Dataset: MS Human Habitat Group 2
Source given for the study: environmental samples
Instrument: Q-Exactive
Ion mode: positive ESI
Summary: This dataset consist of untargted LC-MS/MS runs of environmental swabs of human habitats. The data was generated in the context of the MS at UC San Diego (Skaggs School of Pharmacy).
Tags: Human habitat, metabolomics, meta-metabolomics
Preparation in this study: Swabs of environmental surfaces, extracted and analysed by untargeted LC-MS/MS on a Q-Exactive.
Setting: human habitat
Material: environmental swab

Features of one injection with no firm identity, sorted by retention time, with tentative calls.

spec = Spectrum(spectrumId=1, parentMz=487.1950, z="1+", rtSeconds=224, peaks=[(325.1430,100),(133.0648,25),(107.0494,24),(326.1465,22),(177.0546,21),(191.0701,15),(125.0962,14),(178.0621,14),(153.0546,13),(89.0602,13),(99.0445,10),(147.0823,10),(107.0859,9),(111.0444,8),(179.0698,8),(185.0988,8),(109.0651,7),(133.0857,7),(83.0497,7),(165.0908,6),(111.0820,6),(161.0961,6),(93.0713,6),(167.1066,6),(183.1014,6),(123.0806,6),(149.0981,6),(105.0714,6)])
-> Mass differences fit C6H10O5 to 325.1430. By mass alone: 125.0962 C8H13O+, 107.0494 C7H7O+, 89.0602 C4H9O2+. No formula scored well. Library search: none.

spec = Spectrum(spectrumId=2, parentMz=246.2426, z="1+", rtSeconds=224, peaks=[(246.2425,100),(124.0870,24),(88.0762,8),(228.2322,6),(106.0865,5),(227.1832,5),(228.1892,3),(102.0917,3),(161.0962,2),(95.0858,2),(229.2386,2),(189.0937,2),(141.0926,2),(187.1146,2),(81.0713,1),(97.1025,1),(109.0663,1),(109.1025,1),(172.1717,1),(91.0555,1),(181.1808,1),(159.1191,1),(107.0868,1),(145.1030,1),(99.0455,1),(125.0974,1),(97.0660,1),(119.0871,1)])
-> Mass differences fit H2O to 228.2322. The ion is C14H32NO2+.

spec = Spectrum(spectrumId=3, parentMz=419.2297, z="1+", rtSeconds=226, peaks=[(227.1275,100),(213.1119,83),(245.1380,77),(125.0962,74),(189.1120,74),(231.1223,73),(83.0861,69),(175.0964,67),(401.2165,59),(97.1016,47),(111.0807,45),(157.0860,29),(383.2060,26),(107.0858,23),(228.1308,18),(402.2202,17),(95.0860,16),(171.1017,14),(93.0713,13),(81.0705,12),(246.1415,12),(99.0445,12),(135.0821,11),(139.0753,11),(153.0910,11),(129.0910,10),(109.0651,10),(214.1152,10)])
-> Tentative composition C20H35O9+.

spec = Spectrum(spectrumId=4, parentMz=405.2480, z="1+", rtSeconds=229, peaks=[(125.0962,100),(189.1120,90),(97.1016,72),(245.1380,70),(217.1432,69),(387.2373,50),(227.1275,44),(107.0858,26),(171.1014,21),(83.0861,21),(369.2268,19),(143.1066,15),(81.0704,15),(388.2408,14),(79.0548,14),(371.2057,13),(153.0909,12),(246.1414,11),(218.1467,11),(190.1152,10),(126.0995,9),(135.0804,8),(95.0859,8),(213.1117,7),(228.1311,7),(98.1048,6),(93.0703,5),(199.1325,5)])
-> Mass differences fit H2O to 387.2373, 2 H2O to 369.2268. Tentative composition C20H37O8+.

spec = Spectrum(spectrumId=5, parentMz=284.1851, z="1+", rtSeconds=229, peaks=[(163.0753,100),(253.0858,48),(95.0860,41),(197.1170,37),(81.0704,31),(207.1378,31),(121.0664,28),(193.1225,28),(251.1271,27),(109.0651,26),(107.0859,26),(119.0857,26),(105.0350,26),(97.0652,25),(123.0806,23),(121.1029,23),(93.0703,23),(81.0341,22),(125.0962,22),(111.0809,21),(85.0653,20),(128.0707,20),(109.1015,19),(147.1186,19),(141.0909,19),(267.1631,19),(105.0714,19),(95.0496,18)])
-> Mass differences fit C3H9NO2 to 193.1225. Ion C15H26NO4+, likely [M+NH4]+ of C15H22O4; structure open. Estimated probability 0.80.

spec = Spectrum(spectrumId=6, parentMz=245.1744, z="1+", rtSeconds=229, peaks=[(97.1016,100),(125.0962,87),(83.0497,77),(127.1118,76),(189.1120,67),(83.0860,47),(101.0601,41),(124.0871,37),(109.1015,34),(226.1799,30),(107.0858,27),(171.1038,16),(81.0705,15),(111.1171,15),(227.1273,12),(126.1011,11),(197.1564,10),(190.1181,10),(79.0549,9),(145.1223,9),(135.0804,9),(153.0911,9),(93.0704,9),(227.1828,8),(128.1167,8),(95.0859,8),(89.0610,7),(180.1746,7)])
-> Mass differences fit C4H8 to 189.1120. By mass alone: 125.0962 C8H13O+, 97.1016 C7H13+, 83.0497 C5H7O+. Formula candidates: C13H25O4+, score 0.71. The first would be C13H24O4 as [M+H]+. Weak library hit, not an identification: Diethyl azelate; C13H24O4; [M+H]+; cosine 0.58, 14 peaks. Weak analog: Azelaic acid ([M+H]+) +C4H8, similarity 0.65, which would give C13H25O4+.

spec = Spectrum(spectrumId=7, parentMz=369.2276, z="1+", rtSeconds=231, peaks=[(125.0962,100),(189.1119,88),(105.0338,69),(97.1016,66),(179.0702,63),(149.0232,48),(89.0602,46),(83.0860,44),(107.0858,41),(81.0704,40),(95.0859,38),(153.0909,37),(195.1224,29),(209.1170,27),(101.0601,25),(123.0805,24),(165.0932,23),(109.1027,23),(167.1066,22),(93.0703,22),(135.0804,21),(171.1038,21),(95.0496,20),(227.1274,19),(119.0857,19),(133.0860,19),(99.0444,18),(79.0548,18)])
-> By mass alone: 125.0962 C8H13O+, 97.1016 C7H13+, 89.0602 C4H9O2+. Commonly read as 89.0602 (polyethylene glycol unit), though other structures fit. Formula candidates: C20H33O6+, score 0.85. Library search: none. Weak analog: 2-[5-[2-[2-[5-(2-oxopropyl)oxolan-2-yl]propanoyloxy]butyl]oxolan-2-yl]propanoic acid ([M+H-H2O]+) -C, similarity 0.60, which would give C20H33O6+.

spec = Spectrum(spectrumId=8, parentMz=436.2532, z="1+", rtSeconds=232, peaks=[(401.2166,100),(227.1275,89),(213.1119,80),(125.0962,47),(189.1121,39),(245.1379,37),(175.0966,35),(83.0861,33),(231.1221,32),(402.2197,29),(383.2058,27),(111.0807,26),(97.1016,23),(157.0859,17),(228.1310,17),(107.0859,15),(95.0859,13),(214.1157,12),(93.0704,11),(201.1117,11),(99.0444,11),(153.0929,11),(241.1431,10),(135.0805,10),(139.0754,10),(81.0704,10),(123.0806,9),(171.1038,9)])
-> Mass differences fit H2O + NH3 to 401.2166. Tentative composition C20H38NO9+.

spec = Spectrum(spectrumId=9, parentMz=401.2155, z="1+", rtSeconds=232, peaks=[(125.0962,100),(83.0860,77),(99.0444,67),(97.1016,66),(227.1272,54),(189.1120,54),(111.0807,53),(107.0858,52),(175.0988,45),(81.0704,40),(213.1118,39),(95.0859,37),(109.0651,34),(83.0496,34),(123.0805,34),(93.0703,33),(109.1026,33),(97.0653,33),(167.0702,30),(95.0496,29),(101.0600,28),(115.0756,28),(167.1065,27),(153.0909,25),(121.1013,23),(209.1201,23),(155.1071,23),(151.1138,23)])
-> Ion C20H33O8+, likely [M+H]+ of C20H32O8; structure open. This scan alone may not settle the call. Estimated probability 0.71.
Ranked candidates for C20H32O8 [M+H]+: 36% (AA-BD)2 cylic, O=C1CCCCC(=O)OCCCCOC(=O)CCCCC(=O)OCCCCO1; 64% not listed

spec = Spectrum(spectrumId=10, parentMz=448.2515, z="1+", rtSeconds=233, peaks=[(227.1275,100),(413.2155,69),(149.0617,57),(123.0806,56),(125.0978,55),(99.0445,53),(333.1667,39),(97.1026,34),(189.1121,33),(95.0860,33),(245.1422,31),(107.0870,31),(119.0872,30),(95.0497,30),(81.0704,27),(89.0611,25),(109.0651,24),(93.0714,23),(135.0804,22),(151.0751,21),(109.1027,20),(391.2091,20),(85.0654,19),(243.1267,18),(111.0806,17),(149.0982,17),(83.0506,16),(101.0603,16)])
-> Mass differences fit H2O + NH3 to 413.2155. Tentative composition C21H38NO9+. This scan alone may not settle the call. Estimated probability 0.73.

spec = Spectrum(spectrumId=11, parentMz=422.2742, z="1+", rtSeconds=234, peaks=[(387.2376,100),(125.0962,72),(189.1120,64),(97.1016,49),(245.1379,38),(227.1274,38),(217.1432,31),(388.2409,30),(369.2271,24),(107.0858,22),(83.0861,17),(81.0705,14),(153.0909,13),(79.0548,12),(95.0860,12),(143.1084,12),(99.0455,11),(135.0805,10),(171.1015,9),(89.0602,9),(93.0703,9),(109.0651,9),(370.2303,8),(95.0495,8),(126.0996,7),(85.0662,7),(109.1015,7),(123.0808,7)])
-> Mass differences fit H2O + NH3 to 387.2376. Tentative composition C20H40NO8+.

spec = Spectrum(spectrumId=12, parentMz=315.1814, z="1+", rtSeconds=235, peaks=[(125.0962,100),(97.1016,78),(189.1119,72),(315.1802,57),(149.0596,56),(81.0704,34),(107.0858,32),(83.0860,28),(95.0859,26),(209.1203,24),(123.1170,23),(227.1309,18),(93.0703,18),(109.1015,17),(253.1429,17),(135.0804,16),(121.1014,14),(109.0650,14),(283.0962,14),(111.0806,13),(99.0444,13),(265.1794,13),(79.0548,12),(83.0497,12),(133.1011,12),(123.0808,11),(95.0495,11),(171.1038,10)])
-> By mass alone: 125.0962 C8H13O+, 97.1016 C7H13+, 81.0704 C6H9+. Formula candidates: C16H27O6+, score 0.36. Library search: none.

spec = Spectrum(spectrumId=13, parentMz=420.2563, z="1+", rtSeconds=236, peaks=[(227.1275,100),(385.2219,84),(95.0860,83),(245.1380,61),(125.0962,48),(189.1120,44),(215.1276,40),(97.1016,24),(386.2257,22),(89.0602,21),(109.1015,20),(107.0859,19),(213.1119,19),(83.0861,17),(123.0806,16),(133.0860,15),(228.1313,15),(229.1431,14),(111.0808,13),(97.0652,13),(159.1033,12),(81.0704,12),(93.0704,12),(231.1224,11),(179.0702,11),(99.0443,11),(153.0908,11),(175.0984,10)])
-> Tentative composition C20H38NO8+.

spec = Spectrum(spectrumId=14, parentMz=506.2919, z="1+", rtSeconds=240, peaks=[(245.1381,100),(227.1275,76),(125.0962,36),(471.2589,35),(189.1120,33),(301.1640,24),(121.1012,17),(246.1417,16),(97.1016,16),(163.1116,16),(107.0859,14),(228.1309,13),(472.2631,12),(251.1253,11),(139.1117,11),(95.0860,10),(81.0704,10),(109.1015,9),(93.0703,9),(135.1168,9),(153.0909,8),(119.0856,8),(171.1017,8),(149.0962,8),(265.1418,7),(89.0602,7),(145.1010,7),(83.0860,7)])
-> By mass alone: 125.0962 C8H13O+, 121.1012 C9H13+, 97.1016 C7H13+. No formula scored well. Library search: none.

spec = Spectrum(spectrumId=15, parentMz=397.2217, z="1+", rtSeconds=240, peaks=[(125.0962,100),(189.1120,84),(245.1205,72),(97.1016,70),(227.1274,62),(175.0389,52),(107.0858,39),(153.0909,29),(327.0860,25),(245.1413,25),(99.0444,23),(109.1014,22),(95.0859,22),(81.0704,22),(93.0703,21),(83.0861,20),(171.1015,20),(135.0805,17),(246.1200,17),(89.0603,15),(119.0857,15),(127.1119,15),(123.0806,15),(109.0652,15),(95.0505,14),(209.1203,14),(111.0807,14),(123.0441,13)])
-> By mass alone: 125.0962 C8H13O+, 107.0858 C8H11+, 97.1016 C7H13+. No formula scored well. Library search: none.

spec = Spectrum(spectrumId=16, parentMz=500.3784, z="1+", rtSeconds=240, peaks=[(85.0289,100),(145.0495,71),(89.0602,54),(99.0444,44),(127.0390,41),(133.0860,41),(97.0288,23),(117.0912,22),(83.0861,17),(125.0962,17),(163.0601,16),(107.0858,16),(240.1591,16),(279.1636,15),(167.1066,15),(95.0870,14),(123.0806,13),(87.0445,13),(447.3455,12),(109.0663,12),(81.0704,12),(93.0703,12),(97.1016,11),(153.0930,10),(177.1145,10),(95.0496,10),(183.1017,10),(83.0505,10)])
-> Ion C24H54NO9+, likely [M+NH4]+ of C24H50O9; structure open. Class: Organooxygen compounds. This scan alone may not settle the call. Estimated probability 0.84.
Ranked candidates for C24H50O9 [M+NH4]+: 15% PPG (8), CC(O)COC(C)COC(C)COC(C)COC(C)COC(C)COC(C)COC(C)CO; 3% OCCCOCCCOCCCOCCCOCCCOCCCOCCCOCCCO; 82% not listed

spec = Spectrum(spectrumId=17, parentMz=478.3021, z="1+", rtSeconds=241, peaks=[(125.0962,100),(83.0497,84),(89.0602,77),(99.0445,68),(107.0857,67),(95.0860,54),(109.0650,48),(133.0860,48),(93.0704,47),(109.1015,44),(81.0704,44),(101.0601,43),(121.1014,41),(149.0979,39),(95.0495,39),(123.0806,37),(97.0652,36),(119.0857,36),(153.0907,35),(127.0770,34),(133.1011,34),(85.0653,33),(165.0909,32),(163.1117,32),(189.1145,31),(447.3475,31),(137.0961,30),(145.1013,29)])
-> By mass alone: 125.0962 C8H13O+, 89.0602 C4H9O2+, 83.0497 C5H7O+. Commonly read as 89.0602 (polyethylene glycol unit), though other structures fit. Formula candidates: C23H44NO9+, score 0.49. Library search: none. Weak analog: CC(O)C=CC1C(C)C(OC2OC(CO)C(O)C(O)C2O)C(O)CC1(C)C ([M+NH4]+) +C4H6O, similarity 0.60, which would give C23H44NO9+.

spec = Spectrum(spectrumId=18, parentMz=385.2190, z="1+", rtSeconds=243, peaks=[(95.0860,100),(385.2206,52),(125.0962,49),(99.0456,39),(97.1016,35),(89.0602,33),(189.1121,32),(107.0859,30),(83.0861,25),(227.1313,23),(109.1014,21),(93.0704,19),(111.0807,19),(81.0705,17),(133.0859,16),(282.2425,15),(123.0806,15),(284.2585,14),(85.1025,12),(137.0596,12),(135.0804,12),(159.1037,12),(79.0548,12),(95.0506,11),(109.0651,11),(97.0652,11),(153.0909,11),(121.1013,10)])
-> By mass alone: 125.0962 C8H13O+, 97.1016 C7H13+, 95.0860 C7H11+. No formula scored well. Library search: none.

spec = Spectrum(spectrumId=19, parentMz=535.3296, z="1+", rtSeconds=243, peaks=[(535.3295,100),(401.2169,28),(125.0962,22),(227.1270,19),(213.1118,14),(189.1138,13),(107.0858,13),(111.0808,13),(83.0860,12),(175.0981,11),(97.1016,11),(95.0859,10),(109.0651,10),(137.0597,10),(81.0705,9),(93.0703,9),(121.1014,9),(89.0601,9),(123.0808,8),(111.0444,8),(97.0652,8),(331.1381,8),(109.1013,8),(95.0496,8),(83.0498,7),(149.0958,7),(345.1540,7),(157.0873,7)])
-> By mass alone: 125.0962 C8H13O+, 111.0808 C7H11O+, 107.0858 C8H11+. No formula scored well. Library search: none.
